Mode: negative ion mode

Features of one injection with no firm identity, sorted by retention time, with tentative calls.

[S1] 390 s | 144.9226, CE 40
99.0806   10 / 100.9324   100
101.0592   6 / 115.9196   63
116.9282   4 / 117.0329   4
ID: Likely inorganic or metal-containing ion.

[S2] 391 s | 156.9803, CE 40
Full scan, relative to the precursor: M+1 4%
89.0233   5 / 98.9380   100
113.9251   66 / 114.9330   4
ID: Likely inorganic or metal-containing ion.

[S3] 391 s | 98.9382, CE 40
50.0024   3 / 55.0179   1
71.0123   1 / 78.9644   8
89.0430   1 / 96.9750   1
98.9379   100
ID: No confident formula. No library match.
